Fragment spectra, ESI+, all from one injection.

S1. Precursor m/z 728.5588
* 728.5556 = 100 = C41H79NO7P+ precursor
* 339.2892 = 41 = C21H39O3+
* 390.2765 = 20 = C20H41NO4P+
* 587.5369 = 14 = C39H71O3+ (loss of C2H8NO4P)
* 462.2949 = 3 = C23H45NO6P+
* 710.5488 = 2
* 292.3007 = 1
Identity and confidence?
Tentatively the lipid PE O-36:3 (C41H78NO7P, [M+H]+). Estimated probability 0.56. It comes off at 7.2 min.

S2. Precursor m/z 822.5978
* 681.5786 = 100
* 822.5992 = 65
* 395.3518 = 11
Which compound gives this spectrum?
Composition C47H85NO8P+; not identified further. It comes off at 7.6 min.

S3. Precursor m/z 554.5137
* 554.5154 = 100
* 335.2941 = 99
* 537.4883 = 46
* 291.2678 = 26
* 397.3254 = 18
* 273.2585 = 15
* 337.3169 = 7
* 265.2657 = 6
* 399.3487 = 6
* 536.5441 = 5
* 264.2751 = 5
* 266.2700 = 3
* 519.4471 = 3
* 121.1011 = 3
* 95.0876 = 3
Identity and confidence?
Losses from the precursor: NH3 to 537.4883. Formula candidates: C34H68NO4+, score 0.70. Top candidate: [M+NH4]+ of C34H64O4. Assuming C34H68NO4+: fragment formulas: 537.4883 C34H65O4+, 399.3487 C24H47O4+, 291.2678 C20H35O+, 273.2585 C20H33+. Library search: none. It comes off at 7.8 min.

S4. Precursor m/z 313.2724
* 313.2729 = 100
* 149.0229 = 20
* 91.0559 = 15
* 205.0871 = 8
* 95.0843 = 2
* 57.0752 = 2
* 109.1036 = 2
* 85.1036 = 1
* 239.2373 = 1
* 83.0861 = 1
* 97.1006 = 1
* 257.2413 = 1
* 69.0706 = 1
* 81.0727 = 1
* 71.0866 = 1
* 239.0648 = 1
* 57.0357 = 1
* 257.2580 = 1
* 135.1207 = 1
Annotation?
By mass alone: 97.1006 C7H13+, 83.0861 C6H11+. No confident formula. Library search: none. It comes off at 7.0 min.

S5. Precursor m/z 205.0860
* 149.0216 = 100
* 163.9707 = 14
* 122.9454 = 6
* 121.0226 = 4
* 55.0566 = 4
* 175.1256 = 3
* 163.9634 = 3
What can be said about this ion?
Tentative composition C12H13O3+. A better scan would help confirm this. Some main peaks are unassigned, so the spectrum may be mixed. It comes off at 7.5 min.

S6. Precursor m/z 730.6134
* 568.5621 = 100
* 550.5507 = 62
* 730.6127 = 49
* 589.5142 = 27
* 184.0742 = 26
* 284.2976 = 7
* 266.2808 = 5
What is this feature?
Tentative composition C42H84NO8+. A better scan would help confirm this. It comes off at 7.0 min.

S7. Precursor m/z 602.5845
* 602.5848 = 100 = C40H76NO2+ precursor
* 236.2372 = 40 = C16H30N+
* 567.5235 = 12
* 584.5750 = 12 = C40H74NO+ (loss of H2O)
* 254.2469 = 7 = C16H32NO+
* 224.2365 = 4 = C15H30N+
* 328.2937 = 3
* 314.2774 = 3
* 264.2700 = 3 = C18H34N+
* 315.2796 = 2
* 572.5714 = 2
* 329.2968 = 2
* 313.2735 = 2
* 327.2900 = 1
Which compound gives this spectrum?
Tentatively the lipid Cer 40:2;O2 (C40H77NO3, [M+H-H2O]+). Estimated probability 0.54. It comes off at 8.0 min.

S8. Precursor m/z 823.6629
* 823.6622 = 100 = C46H93N2NaO6P+ precursor
* 764.5909 = 24 = C43H84NNaO6P+ (loss of C3H9N)
* 640.5969 = 12
* 683.5945 = 1
* 682.5826 = 1
Annotation?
Ion C46H93N2NaO6P+, likely [M+Na]+ of C46H93N2O6P; structure open. Class: Sphingolipids. Estimated probability 0.90. It comes off at 8.0 min.

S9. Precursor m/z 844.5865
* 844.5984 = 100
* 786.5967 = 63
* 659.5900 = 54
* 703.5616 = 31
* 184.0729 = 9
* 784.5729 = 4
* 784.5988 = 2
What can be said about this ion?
Tentative composition C49H83NO8P+. It comes off at 7.1 min.

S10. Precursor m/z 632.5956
* 632.6024 = 100 = C41H78NO3+ precursor
* 614.5837 = 81 = C41H76NO2+ (loss of H2O)
* 248.2379 = 16 = C17H30N+
* 250.2517 = 11 = C17H32N+
* 265.2751 = 9
* 262.2516 = 9 = C18H32N+
* 596.5821 = 8
* 264.2683 = 8 = C18H34N+
* 266.2758 = 3
* 266.2491 = 3
* 602.6189 = 3
* 577.5269 = 3
* 236.2332 = 2
What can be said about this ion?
Ion C41H78NO3+, likely [M+H]+ of C41H77NO3; structure open. Class: Sphingolipids. Estimated probability 0.96. It comes off at 7.9 min.

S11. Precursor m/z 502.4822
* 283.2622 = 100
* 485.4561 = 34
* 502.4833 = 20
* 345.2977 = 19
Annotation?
Ion C30H64NO4+, likely [M+NH4]+ of C30H60O4; structure open. Some main peaks are unassigned, so the spectrum may be mixed. It comes off at 7.5 min.

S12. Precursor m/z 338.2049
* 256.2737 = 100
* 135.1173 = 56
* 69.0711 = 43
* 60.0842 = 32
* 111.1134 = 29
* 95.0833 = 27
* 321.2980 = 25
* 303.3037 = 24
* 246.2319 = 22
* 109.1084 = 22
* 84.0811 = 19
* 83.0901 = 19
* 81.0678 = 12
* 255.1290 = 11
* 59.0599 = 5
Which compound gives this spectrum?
By mass alone: 135.1173 C10H15+, 84.0811 C5H10N+, 59.0599 C2H7N2+. Possible markers: 84.0811 (lysine or pipecolate immonium). No confident formula. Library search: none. It comes off at 8.0 min.

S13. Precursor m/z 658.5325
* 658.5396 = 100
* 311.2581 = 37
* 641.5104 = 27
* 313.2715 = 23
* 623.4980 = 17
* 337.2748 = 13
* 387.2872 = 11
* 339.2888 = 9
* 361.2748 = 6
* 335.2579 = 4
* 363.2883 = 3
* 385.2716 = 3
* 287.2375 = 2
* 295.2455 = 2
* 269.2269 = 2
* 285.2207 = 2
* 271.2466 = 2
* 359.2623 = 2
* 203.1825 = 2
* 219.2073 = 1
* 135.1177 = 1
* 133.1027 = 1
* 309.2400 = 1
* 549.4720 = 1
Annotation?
Losses from the precursor: NH3 to 641.5104, H2O + NH3 to 623.4980. Formula candidates: C36H72N3O7+, score 0.11. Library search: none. It comes off at 7.3 min.

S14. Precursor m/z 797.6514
* 656.5588 = 100
* 184.0732 = 65 = C5H15NO4P+
* 654.5485 = 22
* 655.5549 = 19
* 738.5137 = 3
What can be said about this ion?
Tentative composition C46H90N2O6P+. Estimated probability 0.90. It comes off at 7.0 min.

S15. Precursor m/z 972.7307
* 972.7301 = 100 = C54H102NO13+ precursor
* 954.7197 = 92 = C54H100NO12+ (loss of H2O)
* 630.6157 = 83 = C42H80NO2+
* 648.6218 = 14
* 264.2673 = 13 = C18H34N+
* 612.6006 = 11
Identity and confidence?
Tentatively the lipid Hex2Cer 42:2;O2 (C54H101NO13, [M+H]+). Estimated probability 0.58. It comes off at 7.7 min.

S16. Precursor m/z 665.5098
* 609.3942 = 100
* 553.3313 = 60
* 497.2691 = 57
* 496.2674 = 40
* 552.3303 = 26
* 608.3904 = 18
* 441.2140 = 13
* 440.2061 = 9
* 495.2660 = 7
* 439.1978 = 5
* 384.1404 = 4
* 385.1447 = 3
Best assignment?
Composition C41H70NaO5+; not identified further. Another ion of the same compound would help confirm this. It comes off at 7.6 min.

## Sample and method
Species: Homo sapiens
Sample: material: cells; method: positive mode QTOF; genotype: TM6SF2 wild type overexpression; strain: HuH-7_Lok; dose: 200 uM; medium: delipidated serum DMEM; treatment: BSA-oleic acid; time: 24 hours
Data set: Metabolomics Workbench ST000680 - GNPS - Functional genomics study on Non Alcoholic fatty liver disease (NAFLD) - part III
